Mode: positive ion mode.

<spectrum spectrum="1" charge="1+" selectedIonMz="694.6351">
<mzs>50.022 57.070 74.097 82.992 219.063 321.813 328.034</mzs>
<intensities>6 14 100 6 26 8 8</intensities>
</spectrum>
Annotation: Best ion formula, uncertain: C43H84NO5+. (p = 0.67). Observed at 448 s.
Peak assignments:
57.070 = C4H9+

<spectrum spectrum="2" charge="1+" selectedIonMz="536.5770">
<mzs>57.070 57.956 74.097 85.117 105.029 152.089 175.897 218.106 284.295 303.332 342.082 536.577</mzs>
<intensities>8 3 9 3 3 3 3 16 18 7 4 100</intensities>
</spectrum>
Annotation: Fragments with one fitting formula: 74.097 C4H12N+, 57.070 C4H9+. Observed at 449 s.

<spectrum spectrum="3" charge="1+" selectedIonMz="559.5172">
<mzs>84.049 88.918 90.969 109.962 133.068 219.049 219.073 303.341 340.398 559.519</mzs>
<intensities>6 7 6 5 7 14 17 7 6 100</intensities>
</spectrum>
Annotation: Composition C34H68N2NaO2+; not identified further. Another ion of the same compound would help confirm this. Observed at 450 s.

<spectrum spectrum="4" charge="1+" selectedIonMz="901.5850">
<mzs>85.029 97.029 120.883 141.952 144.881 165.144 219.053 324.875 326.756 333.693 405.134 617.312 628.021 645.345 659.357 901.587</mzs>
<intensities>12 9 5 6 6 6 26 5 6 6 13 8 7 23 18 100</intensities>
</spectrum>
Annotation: Fragments with one fitting formula: 97.029 C5H5O2+, 85.029 C4H5O2+. Observed at 452 s.

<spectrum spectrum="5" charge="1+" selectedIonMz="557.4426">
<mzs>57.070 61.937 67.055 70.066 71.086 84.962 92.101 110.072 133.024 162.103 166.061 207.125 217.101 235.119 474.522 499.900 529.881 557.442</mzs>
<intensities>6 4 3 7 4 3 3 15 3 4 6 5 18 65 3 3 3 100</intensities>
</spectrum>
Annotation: Ranked ion formulas (unconfirmed): C33H57N4O3+ 0.12. Fragments with one fitting formula: 162.103 C9H12N3+, 110.072 C5H8N3+, 70.066 C4H8N+, 57.070 C4H9+. Observed at 453 s.

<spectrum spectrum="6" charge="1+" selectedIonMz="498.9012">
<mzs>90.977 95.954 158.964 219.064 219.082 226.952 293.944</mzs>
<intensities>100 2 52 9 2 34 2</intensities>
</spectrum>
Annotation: Likely salt cluster ion: C7H3O10F6Na6+. (p = 0.96). Observed at 453 s.

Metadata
Species: Staphylococcus
Acquired on: Q Exactive HF
Preparation in this study: Butanol extraction of culture supernatant; LC-MS/MS on Q Exactive HF.
Study design: Butanol-extracted peptides from bacterial culture supernatants of Staphylococcus were analysed by non-targeted LC-MS/MS. The design includes heterologous expression of an antimicrobial peptide gene cluster and knockouts of individual cluster genes, plus cultures in different media.
This injection: medium: TSB
Data set: Staphylococcus epidermidis antimicrobial peptides and heterologous BGC knockout
Keywords: Antimicrobial Peptides, Non-targeted Metabolomics
